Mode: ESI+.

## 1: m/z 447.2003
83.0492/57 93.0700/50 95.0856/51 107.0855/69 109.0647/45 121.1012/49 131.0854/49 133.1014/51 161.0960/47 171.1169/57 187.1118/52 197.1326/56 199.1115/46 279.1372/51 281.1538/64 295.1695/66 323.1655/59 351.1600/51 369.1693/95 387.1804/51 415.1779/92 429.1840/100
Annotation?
Ion formula probably C24H31O8+. Estimated probability 0.86. tR 7.9 min.
Ranked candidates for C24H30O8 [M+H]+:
10% COC(=O)C1C(O)C2=CC(=O)CCC2(C)C23OC2CC2(C)C(CCC24CC(O)C(=O)O4)C13
90% something else
Fragment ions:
387.1804: C22H27O6+
369.1693: C22H25O5+
351.1600: C22H23O4+
295.1695: C20H23O2+
281.1538: C19H21O2+
279.1372: C19H19O2+
199.1115: C14H15O+
197.1326: C15H17+
187.1118: C13H15O+
171.1169: C13H15+
161.0960: C11H13O+
133.1014: C10H13+
131.0854: C10H11+
121.1012: C9H13+
109.0647: C7H9O+
107.0855: C8H11+
95.0856: C7H11+
93.0700: C7H9+
83.0492: C5H7O+

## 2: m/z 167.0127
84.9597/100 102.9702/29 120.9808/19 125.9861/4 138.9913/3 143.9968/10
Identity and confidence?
Reads as inorganic or metal-containing ion. Estimated probability 0.80. tR 7.9 min.

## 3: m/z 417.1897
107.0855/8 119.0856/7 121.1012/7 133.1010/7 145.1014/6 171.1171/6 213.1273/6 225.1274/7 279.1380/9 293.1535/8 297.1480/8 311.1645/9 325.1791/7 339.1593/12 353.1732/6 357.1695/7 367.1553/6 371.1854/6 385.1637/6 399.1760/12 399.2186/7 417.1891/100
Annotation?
Ion formula probably C23H29O7+. Estimated probability 0.59. tR 7.9 min.
Fragment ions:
417.1891: C23H29O7+ (precursor)
385.1637: C22H25O6+
371.1854: C22H27O5+
367.1553: C22H23O5+
357.1695: C21H25O5+
339.1593: C21H23O4+
325.1791: C21H25O3+
311.1645: C20H23O3+
297.1480: C19H21O3+
293.1535: C20H21O2+
279.1380: C19H19O2+
225.1274: C16H17O+
213.1273: C15H17O+
171.1171: C13H15+
145.1014: C11H13+
133.1010: C10H13+
121.1012: C9H13+
119.0856: C9H11+
107.0855: C8H11+

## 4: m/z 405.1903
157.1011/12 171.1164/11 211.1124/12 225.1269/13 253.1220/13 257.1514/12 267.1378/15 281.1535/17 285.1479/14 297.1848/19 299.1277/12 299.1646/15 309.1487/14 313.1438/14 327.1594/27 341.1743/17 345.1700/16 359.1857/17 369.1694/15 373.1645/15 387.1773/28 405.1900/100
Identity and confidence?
Likely formula C22H28O7 ([M+H]+, ion C22H29O7+). Estimated probability 0.85. tR 8.0 min.
Fragment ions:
405.1900: C22H29O7+ (precursor)
373.1645: C21H25O6+
369.1694: C22H25O5+
359.1857: C21H27O5+
345.1700: C20H25O5+
341.1743: C21H25O4+
327.1594: C20H23O4+
313.1438: C19H21O4+
309.1487: C20H21O3+
299.1646: C19H23O3+
299.1277: C18H19O4+
297.1848: C20H25O2+
285.1479: C18H21O3+
281.1535: C19H21O2+
267.1378: C18H19O2+
253.1220: C17H17O2+
225.1269: C16H17O+
211.1124: C15H15O+
171.1164: C13H15+
157.1011: C12H13+

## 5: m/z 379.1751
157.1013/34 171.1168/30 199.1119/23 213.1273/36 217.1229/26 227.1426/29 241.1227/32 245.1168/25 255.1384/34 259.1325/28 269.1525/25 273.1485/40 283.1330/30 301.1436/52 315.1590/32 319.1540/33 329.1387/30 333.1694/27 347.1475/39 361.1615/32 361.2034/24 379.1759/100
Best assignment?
Likely formula C20H26O7 ([M+H]+, ion C20H27O7+). Estimated probability 0.87. tR 8.0 min.
Fragment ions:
379.1759: C20H27O7+ (precursor)
333.1694: C19H25O5+
329.1387: C19H21O5+
319.1540: C18H23O5+
315.1590: C19H23O4+
301.1436: C18H21O4+
283.1330: C18H19O3+
273.1485: C17H21O3+
259.1325: C16H19O3+
255.1384: C17H19O2+
245.1168: C15H17O3+
241.1227: C16H17O2+
227.1426: C16H19O+
217.1229: C14H17O2+
213.1273: C15H17O+
199.1119: C14H15O+
171.1168: C13H15+
157.1013: C12H13+

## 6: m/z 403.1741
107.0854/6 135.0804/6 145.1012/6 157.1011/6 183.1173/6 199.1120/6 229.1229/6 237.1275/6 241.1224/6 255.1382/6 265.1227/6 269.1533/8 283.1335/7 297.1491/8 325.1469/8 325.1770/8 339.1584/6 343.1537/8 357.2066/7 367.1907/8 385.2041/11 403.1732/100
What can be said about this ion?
Ion formula probably C22H27O7+. Estimated probability 0.57. tR 8.0 min.
Fragment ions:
403.1732: C22H27O7+ (precursor)
343.1537: C20H23O5+
339.1584: C21H23O4+
297.1491: C19H21O3+
283.1335: C18H19O3+
269.1533: C18H21O2+
265.1227: C18H17O2+
255.1382: C17H19O2+
241.1224: C16H17O2+
237.1275: C17H17O+
229.1229: C15H17O2+
199.1120: C14H15O+
183.1173: C14H15+
157.1011: C12H13+
145.1012: C11H13+
135.0804: C9H11O+
107.0854: C8H11+

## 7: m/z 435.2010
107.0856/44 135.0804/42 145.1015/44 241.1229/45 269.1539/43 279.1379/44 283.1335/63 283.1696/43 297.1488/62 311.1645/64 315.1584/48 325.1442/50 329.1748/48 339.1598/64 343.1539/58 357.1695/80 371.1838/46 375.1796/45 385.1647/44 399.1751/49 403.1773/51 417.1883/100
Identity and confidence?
Likely formula C23H30O8 ([M+H]+, ion C23H31O8+). Class: Prenol lipids. Estimated probability 0.94. tR 8.0 min.
Fragment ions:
385.1647: C22H25O6+
375.1796: C21H27O6+
357.1695: C21H25O5+
343.1539: C20H23O5+
339.1598: C21H23O4+
329.1748: C20H25O4+
325.1442: C20H21O4+
315.1584: C19H23O4+
311.1645: C20H23O3+
297.1488: C19H21O3+
283.1696: C19H23O2+
283.1335: C18H19O3+
269.1539: C18H21O2+
241.1229: C16H17O2+
145.1015: C11H13+
135.0804: C9H11O+
107.0856: C8H11+

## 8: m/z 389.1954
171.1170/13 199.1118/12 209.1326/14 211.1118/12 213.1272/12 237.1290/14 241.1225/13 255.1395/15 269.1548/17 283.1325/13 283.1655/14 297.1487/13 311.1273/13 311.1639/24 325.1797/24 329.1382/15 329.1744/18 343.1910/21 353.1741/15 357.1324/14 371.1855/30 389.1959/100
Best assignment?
Likely formula C22H28O6 ([M+H]+, ion C22H29O6+). Estimated probability 0.84. tR 8.0 min.
Ranked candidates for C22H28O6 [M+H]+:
30% Quassin, COC1=CC(C)C2CC3OC(=O)CC4C(C)=C(OC)C(=O)C(C2(C)C1=O)C34C
10% COC1=CC(C)C2CC3OC(=O)C=C4C(C)C5OCOC5C(C43C)C2(C)C1=O
3% COC1=CC(C)C2CC3OC(=O)CC4C(C)=C(CO)C(=O)C(C2(C)C1=O)C34C
57% something else
Fragment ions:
389.1959: C22H29O6+ (precursor)
371.1855: C22H27O5+
353.1741: C22H25O4+
343.1910: C21H27O4+
329.1744: C20H25O4+
329.1382: C19H21O5+
325.1797: C21H25O3+
311.1639: C20H23O3+
311.1273: C19H19O4+
297.1487: C19H21O3+
283.1325: C18H19O3+
241.1225: C16H17O2+
213.1272: C15H17O+
211.1118: C15H15O+
209.1326: C16H17+
199.1118: C14H15O+
171.1170: C13H15+

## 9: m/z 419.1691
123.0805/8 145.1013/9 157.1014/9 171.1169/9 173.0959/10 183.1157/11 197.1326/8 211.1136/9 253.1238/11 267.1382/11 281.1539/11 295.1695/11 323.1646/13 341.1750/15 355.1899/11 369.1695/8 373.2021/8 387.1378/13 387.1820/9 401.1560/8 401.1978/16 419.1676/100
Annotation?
Ion formula probably C20H28NaO8+. Another ion of the same compound would help confirm this. Estimated probability 0.56. tR 8.0 min.
Fragment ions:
419.1676: C20H28NaO8+ (precursor)
401.1560: C20H26NaO7+
281.1539: C19H21O2+
267.1382: C18H19O2+
197.1326: C15H17+
173.0959: C12H13O+
171.1169: C13H15+
157.1014: C12H13+
145.1013: C11H13+
123.0805: C8H11O+

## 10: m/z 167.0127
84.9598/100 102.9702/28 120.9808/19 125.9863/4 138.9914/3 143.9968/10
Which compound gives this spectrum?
Reads as inorganic or metal-containing ion. Estimated probability 0.80. tR 8.0 min.

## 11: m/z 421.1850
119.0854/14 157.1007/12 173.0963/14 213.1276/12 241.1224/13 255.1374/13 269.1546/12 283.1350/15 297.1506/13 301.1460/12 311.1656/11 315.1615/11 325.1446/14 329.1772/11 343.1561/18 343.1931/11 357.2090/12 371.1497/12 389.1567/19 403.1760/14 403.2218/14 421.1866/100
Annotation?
Likely formula C22H28O8 ([M+H]+, ion C22H29O8+). Estimated probability 0.87. tR 8.0 min.
Fragment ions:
421.1866: C22H29O8+ (precursor)
403.1760: C22H27O7+
371.1497: C21H23O6+
325.1446: C20H21O4+
255.1374: C17H19O2+
241.1224: C16H17O2+
213.1276: C15H17O+
173.0963: C12H13O+
157.1007: C12H13+
119.0854: C9H11+

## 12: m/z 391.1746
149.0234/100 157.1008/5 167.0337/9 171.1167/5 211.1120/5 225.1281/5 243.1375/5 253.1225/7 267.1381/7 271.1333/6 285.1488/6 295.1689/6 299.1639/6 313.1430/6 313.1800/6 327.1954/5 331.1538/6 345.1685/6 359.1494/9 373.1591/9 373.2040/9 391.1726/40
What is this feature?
Likely formula C21H26O7 ([M+H]+, ion C21H27O7+). Estimated probability 0.79. tR 8.1 min.
Fragment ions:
391.1726: C21H27O7+ (precursor)
359.1494: C20H23O6+
345.1685: C20H25O5+
331.1538: C19H23O5+
313.1800: C20H25O3+
313.1430: C19H21O4+
299.1639: C19H23O3+
295.1689: C20H23O2+
285.1488: C18H21O3+
271.1333: C17H19O3+
267.1381: C18H19O2+
253.1225: C17H17O2+
243.1375: C16H19O2+
225.1281: C16H17O+
211.1120: C15H15O+
171.1167: C13H15+
167.0337: C8H7O4+
157.1008: C12H13+
149.0234: C8H5O3+

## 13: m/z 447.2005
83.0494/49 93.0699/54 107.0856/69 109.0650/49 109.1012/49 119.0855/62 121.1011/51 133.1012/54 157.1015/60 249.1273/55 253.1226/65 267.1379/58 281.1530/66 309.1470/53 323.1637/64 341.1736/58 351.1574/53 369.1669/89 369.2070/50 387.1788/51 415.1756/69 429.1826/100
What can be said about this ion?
Ion formula probably C24H31O8+. Estimated probability 0.80. tR 8.1 min.
Fragment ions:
415.1756: C23H27O7+
387.1788: C22H27O6+
369.2070: C23H29O4+
341.1736: C21H25O4+
323.1637: C21H23O3+
281.1530: C19H21O2+
267.1379: C18H19O2+
253.1226: C17H17O2+
249.1273: C18H17O+
157.1015: C12H13+
133.1012: C10H13+
121.1011: C9H13+
119.0855: C9H11+
109.1012: C8H13+
109.0650: C7H9O+
107.0856: C8H11+
93.0699: C7H9+
83.0494: C5H7O+

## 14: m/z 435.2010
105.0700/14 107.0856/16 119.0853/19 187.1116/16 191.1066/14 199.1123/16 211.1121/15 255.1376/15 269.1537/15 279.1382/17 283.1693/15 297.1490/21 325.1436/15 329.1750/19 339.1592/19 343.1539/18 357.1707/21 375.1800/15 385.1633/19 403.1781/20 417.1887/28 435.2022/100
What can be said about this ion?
Likely formula C23H30O8 ([M+H]+, ion C23H31O8+). Estimated probability 0.93. tR 8.1 min.
Fragment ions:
435.2022: C23H31O8+ (precursor)
385.1633: C22H25O6+
375.1800: C21H27O6+
357.1707: C21H25O5+
343.1539: C20H23O5+
339.1592: C21H23O4+
329.1750: C20H25O4+
325.1436: C20H21O4+
297.1490: C19H21O3+
283.1693: C19H23O2+
269.1537: C18H21O2+
255.1376: C17H19O2+
211.1121: C15H15O+
199.1123: C14H15O+
191.1066: C12H15O2+
187.1116: C13H15O+
119.0853: C9H11+
107.0856: C8H11+
105.0700: C8H9+

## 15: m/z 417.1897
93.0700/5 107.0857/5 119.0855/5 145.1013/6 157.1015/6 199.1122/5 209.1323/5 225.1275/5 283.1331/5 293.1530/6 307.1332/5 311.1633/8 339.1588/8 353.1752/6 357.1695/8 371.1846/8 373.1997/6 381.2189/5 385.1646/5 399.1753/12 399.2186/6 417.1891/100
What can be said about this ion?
Ion formula probably C23H29O7+. Estimated probability 0.57. tR 8.1 min.
Fragment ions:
417.1891: C23H29O7+ (precursor)
385.1646: C22H25O6+
373.1997: C22H29O5+
371.1846: C22H27O5+
357.1695: C21H25O5+
353.1752: C22H25O4+
339.1588: C21H23O4+
311.1633: C20H23O3+
307.1332: C20H19O3+
293.1530: C20H21O2+
283.1331: C18H19O3+
225.1275: C16H17O+
209.1323: C16H17+
199.1122: C14H15O+
157.1015: C12H13+
145.1013: C11H13+
119.0855: C9H11+
107.0857: C8H11+
93.0700: C7H9+

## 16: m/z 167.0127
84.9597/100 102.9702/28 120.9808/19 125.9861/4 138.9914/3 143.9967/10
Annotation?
Reads as inorganic or metal-containing ion. Estimated probability 0.80. tR 8.1 min.

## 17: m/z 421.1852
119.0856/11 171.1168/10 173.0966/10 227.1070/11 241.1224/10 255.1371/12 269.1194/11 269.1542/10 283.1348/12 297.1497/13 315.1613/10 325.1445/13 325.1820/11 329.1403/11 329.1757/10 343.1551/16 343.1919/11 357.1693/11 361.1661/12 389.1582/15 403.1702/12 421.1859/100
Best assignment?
Likely formula C22H28O8 ([M+H]+, ion C22H29O8+). Estimated probability 0.87. tR 8.1 min.
Fragment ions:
421.1859: C22H29O8+ (precursor)
389.1582: C21H25O7+
357.1693: C21H25O5+
343.1551: C20H23O5+
329.1757: C20H25O4+
325.1445: C20H21O4+
269.1542: C18H21O2+
255.1371: C17H19O2+
241.1224: C16H17O2+
227.1070: C15H15O2+
173.0966: C12H13O+
171.1168: C13H15+
119.0856: C9H11+

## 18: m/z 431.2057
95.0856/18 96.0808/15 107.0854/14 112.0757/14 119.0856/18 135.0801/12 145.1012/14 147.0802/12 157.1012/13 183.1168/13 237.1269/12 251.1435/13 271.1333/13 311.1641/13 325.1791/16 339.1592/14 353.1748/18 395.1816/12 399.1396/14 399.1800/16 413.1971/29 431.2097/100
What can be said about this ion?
Likely formula C24H30O7 ([M+H]+, ion C24H31O7+). Estimated probability 0.73. tR 8.2 min.
Ranked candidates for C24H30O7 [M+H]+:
31% COC(=O)C1CC23OC2C(=O)CCC3(C)C23OC2CC2(C)C(CCC24CCC(=O)O4)C13
8% COC(=O)C1CC2=COC(=O)CCC2(C)C23OC2CC2(C)C(CCC24CCC(=O)O4)C13
7% CC1OC2OC(=O)C3(C)CC4=C(CO)C5=C(CCC4(C)C(C1=O)C23)C(C)(C)OC(=O)C5
54% something else
Fragment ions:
431.2097: C24H31O7+ (precursor)
413.1971: C24H29O6+
399.1800: C23H27O6+
353.1748: C22H25O4+
339.1592: C21H23O4+
325.1791: C21H25O3+
311.1641: C20H23O3+
271.1333: C17H19O3+
251.1435: C18H19O+
237.1269: C17H17O+
183.1168: C14H15+
157.1012: C12H13+
147.0802: C10H11O+
145.1012: C11H13+
135.0801: C9H11O+
119.0856: C9H11+
107.0854: C8H11+
95.0856: C7H11+

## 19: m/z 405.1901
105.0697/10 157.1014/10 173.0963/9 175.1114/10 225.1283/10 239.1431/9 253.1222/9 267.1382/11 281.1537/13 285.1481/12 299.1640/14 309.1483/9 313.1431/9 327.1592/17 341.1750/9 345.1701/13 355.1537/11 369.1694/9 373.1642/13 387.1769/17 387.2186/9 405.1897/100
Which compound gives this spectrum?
Likely formula C22H28O7 ([M+H]+, ion C22H29O7+). Estimated probability 0.84. tR 8.2 min.
Fragment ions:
405.1897: C22H29O7+ (precursor)
373.1642: C21H25O6+
369.1694: C22H25O5+
355.1537: C21H23O5+
345.1701: C20H25O5+
341.1750: C21H25O4+
327.1592: C20H23O4+
313.1431: C19H21O4+
309.1483: C20H21O3+
299.1640: C19H23O3+
285.1481: C18H21O3+
281.1537: C19H21O2+
267.1382: C18H19O2+
253.1222: C17H17O2+
239.1431: C17H19O+
225.1283: C16H17O+
175.1114: C12H15O+
173.0963: C12H13O+
157.1014: C12H13+
105.0697: C8H9+

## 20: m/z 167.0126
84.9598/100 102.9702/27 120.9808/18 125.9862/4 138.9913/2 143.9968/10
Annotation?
Reads as inorganic or metal-containing ion. Estimated probability 0.80. tR 8.2 min.

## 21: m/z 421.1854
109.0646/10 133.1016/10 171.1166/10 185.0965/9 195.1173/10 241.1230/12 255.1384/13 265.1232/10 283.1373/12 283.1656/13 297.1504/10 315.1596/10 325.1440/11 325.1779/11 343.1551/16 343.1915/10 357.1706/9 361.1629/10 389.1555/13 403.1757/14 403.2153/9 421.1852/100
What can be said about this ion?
Likely formula C22H28O8 ([M+H]+, ion C22H29O8+). Estimated probability 0.83. tR 8.2 min.
Fragment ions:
421.1852: C22H29O8+ (precursor)
403.1757: C22H27O7+
357.1706: C21H25O5+
343.1915: C21H27O4+
343.1551: C20H23O5+
325.1440: C20H21O4+
315.1596: C19H23O4+
255.1384: C17H19O2+
241.1230: C16H17O2+
195.1173: C15H15+
185.0965: C13H13O+
171.1166: C13H15+
133.1016: C10H13+
109.0646: C7H9O+

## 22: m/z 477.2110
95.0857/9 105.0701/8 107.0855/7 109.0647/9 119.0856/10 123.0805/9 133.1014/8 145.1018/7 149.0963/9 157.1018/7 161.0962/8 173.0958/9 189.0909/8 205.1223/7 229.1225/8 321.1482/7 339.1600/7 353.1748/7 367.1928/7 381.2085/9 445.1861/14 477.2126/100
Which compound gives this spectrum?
Ion formula probably C25H33O9+. Estimated probability 0.71. tR 8.3 min.
Fragment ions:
477.2126: C25H33O9+ (precursor)
445.1861: C24H29O8+
353.1748: C22H25O4+
339.1600: C21H23O4+
229.1225: C15H17O2+
205.1223: C13H17O2+
189.0909: C12H13O2+
173.0958: C12H13O+
161.0962: C11H13O+
157.1018: C12H13+
149.0963: C10H13O+
145.1018: C11H13+
133.1014: C10H13+
123.0805: C8H11O+
119.0856: C9H11+
109.0647: C7H9O+
107.0855: C8H11+
105.0701: C8H9+
95.0857: C7H11+

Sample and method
Source given for the study: environmental samples
Mass spectrometer: Q Exactive
Sample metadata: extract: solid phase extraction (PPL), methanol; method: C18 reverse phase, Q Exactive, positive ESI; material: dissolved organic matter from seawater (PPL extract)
Data set: Lab ETNP 2017 and 2018
